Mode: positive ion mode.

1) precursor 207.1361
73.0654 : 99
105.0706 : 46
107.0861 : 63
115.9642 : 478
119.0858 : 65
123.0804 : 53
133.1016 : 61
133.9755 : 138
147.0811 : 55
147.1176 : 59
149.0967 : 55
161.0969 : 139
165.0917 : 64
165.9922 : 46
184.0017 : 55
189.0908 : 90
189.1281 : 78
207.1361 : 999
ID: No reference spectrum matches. No confident formula. RT 5.7 min.

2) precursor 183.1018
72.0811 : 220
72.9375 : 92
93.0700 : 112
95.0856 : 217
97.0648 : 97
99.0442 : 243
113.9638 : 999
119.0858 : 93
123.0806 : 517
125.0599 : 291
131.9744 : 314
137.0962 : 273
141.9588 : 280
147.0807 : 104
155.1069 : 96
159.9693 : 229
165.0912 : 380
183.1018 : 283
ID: Likely formula C10H14O3 ([M+H]+, ion C10H15O3+). RT 3.8 min.
Peak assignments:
m/z 93.0700 C7H9+ loss of C3H6O3
m/z 95.0856 C7H11+ loss of C3H4O3
m/z 97.0648 C6H9O+ loss of C4H6O2
m/z 99.0442 C5H7O2+ loss of C5H8O
m/z 119.0858 C9H11+ loss of CH2O2 + H2O
m/z 123.0806 C8H11O+ loss of C2H4O2
m/z 125.0599 C7H9O2+ loss of C3H6O
m/z 137.0962 C9H13O+ loss of CH2O2
m/z 147.0807 C10H11O+ loss of 2 H2O
m/z 155.1069 C9H15O2+ loss of CO
m/z 165.0912 C10H13O2+ loss of H2O
m/z 183.1018 C10H15O3+ (precursor)

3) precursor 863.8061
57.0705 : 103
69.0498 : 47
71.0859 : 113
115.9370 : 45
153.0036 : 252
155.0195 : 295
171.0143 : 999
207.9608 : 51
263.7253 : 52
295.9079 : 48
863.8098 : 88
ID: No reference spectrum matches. No confident formula. RT 10.3 min.

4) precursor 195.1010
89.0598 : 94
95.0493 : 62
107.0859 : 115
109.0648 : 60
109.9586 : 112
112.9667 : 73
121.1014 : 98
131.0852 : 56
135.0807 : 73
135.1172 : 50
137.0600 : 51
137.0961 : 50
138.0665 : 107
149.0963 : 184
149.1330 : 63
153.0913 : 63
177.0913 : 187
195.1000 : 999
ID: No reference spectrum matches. No confident formula. Losses from the precursor: H2O to 177.0913, CH2O2 to 149.0963, C2H4O2 to 135.0807, C2H2O3 to 121.1014. RT 3.8 min.

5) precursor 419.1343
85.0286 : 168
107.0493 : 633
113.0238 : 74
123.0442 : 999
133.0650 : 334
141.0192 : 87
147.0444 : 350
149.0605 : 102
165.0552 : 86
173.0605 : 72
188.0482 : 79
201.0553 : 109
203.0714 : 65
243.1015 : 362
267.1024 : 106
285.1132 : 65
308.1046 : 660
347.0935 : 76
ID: Likely formula C21H22O9 ([M+H]+, ion C21H23O9+). RT 4.8 min.
Chance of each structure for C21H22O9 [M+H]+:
Equol 7-O-glucuronide, O=C(O)C1OC(Oc2ccc3c(c2)OCC(c2ccc(O)cc2)C3)C(O)C(O)C1O 0.48
Equol 4'-O-glucuronide, O=C(O)C1OC(Oc2ccc(C3COc4cc(O)ccc4C3)cc2)C(O)C(O)C1O 0.11
not listed 0.41
Peak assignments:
m/z 85.0286 C4H5O2+
m/z 107.0493 C7H7O+
m/z 113.0238 C5H5O3+
m/z 123.0442 C7H7O2+
m/z 133.0650 C9H9O+
m/z 141.0192 C6H5O4+
m/z 147.0444 C9H7O2+
m/z 149.0605 C9H9O2+
m/z 165.0552 C9H9O3+
m/z 173.0605 C11H9O2+
m/z 201.0553 C12H9O3+
m/z 203.0714 C12H11O3+
m/z 243.1015 C15H15O3+ loss of C6H8O6
m/z 267.1024 C17H15O3+ loss of C4H8O6
m/z 285.1132 C17H17O4+ loss of C4H6O5
m/z 308.1046 C19H16O4+•

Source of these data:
Organism or sample type: Mus musculus
Mass spectrometer: Q Exactive
Study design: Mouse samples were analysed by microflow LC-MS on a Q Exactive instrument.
Preparation in this study: Microflow LC on a Q Exactive.
Run details: method: microflow LC, Q Exactive
Title: 07192021 samples QE data
